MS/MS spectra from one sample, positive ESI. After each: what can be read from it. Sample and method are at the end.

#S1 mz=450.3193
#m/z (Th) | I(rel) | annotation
289.216 | 1000 | C19H29O2+
271.206 | 451 | C19H27O+
355.263 | 419 | C24H35O2+
60.045 | 380 | C2H6NO+
253.195 | 304 | 
290.219 | 264 | 
61.040 | 258 | 
431.317 | 212 | 
373.274 | 187 | C24H37O3+
59.061 | 154 | 
337.252 | 152 | C24H33O+
95.086 | 152 | C7H11+
432.317 | 148 | 
85.065 | 144 | C5H9O+
Identity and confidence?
Ion formula probably C26H44NO5+. Elutes at 5.0 min.

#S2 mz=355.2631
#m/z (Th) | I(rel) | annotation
355.264 | 1000 | C24H35O2+ (precursor)
337.250 | 547 | 
81.070 | 300 | C6H9+
95.086 | 288 | C7H11+
109.101 | 223 | C8H13+
121.101 | 198 | C9H13+
107.086 | 183 | C8H11+
245.226 | 174 | C18H29+
263.237 | 172 | C18H31O+
338.255 | 165 | 
133.101 | 162 | C10H13+
67.055 | 157 | C5H7+
213.164 | 154 | C16H21+
123.117 | 134 | C9H15+
What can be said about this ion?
Composition C24H35O2+; not identified further. Class: Steroids and steroid derivatives. May be an in-source fragment. Elutes at 5.0 min.

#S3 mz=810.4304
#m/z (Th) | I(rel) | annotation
205.195 | 1000 | C15H25+
201.164 | 850 | C15H21+
191.180 | 780 | C14H23+
203.180 | 696 | C15H23+
439.358 | 613 | C30H47O2+
247.169 | 537 | C16H23O2+
95.086 | 517 | C7H11+
189.164 | 479 | C14H21+
121.101 | 437 | C9H13+
149.133 | 436 | C11H17+
109.101 | 406 | C8H13+
123.117 | 356 | C9H15+
261.185 | 323 | C17H25O2+
135.117 | 321 | C10H15+
Identity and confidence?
Ion C41H64NO15+, likely [M+NH4]+ of C41H60O15; structure open. Elutes at 5.0 min.
Chance of each structure for C41H60O15 [M+NH4]+: 19% Betavulgaroside II, CC1(C)CCC2(C(=O)O)CCC3(C)C(=CCC4C5(C)CCC(OC6OC(C(=O)O)C7OC(O)(C(=O)O)C(OCC(=O)O)OC7C6O)C(C)(C)C5CCC43C)C2C1; 4% CC1(C)CCC2(C(=O)OC3OC(C(=O)O)C(O)C(O)C3O)CCC3(C)C(=CCC4C5(C)CCC(OC6OC(C(=O)O)C(=O)OC6O)C(C)(C)C5CCC43C)C2C1 (in silico); 77% something else

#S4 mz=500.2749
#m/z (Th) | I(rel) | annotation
195.003 | 1000 | C3H9NaO6P+
457.235 | 116 | C21H39NaO7P+
500.274 | 79 | C23H44NNaO7P+ (precursor)
What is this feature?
Ion C23H44NNaO7P+, likely [M+Na]+ of C23H44NO7P; structure open. Elutes at 5.0 min.
Chance of each structure for C23H44NO7P [M+Na]+: 24% GP-NAE 18:2, CCCCCC=CCC=CCCCCCCCC(=O)NCCOP(=O)(O)OCC(O)CO; 76% something else

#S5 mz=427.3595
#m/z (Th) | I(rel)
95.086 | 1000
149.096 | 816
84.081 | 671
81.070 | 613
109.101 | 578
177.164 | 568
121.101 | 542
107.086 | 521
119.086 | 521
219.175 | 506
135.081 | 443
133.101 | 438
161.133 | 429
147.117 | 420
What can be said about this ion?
Small ions: 161.133 C12H17+, 147.117 C11H15+, 133.101 C10H13+, 121.101 C9H13+, 119.086 C9H11+, 109.101 C8H13+, 107.086 C8H11+, 95.086 C7H11+, 84.081 C5H10N+, 81.070 C6H9+. Possible markers: 84.081 (lysine or pipecolate immonium). Elutes at 5.0 min.

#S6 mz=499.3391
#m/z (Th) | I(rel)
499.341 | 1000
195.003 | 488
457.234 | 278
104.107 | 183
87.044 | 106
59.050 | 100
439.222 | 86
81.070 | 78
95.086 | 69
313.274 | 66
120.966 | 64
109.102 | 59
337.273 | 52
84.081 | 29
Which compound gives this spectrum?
Ion C29H48NaO5+, likely [M+Na]+ of C29H48O5; structure open. Elutes at 5.1 min.

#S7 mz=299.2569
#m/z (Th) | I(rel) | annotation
81.070 | 1000 | C6H9+
95.086 | 961 | C7H11+
57.070 | 803 | C4H9+
71.086 | 765 | C5H11+
83.086 | 717 | C6H11+
69.070 | 551 | C5H9+
253.195 | 497 | 
97.101 | 480 | C7H13+
109.101 | 448 | C8H13+
67.055 | 391 | C5H7+
299.256 | 389 | C18H35O3+ (precursor)
89.060 | 386 | 
123.117 | 383 | C9H15+
111.117 | 310 | C8H15+
Best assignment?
Ion C18H35O3+, likely [M+H]+ of C18H34O3; structure open. Class: Fatty Acyls. Elutes at 5.1 min.
Chance of each structure for C18H34O3 [M+H]+: 46% 9-Oxooctadecanoic acid, CCCCCCCCCC(=O)CCCCCCCC(=O)O; 5% 10-Oxooctadecanoic acid, CCCCCCCCC(=O)CCCCCCCCC(=O)O; 4% FA 18:1+1O, CCCCCCCCC1OC1CCCCCCCC(=O)O; 45% something else

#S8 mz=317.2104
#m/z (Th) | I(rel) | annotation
317.211 | 1000 | C20H29O3+ (precursor)
95.086 | 272 | C7H11+
149.060 | 262 | C9H9O2+
150.063 | 260 | 
81.070 | 198 | C6H9+
149.096 | 190 | C10H13O+
69.070 | 185 | C5H9+
109.101 | 177 | C8H13+
97.101 | 176 | C7H13+
109.029 | 161 | C6H5O2+
71.086 | 159 | C5H11+
123.117 | 158 | C9H15+
98.984 | 156 | 
83.086 | 153 | C6H11+
Best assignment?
Ion C20H29O3+, likely [M+H]+ of C20H28O3; structure open. Elutes at 5.1 min.
Chance of each structure for C20H28O3 [M+H]+: 7% C=CC1(C)CC2CCC3C(C)(C(=O)O)CCCC3(C)C2=CC1=O; 6% C=C1CCC2C(C)(C(=O)O)CCCC2(C)C1CCc1ccoc1; 5% C=C1C(=O)C23CCC4C(C)(C(=O)O)CCCC4(C)C2CCC1C3; 5% CC(C)C1=CCC2C(=CCC3C(C)(C(=O)O)CCCC23C)C1=O; 77% something else

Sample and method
Organism or sample type: Mus musculus
Acquired on: Q Exactive
Study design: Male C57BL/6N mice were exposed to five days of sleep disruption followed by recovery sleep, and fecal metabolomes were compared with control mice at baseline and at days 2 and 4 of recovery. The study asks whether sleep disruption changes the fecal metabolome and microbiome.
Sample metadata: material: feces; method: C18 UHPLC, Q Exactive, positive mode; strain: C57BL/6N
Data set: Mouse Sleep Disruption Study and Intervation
Tags: Sleep Disruption
MassIVE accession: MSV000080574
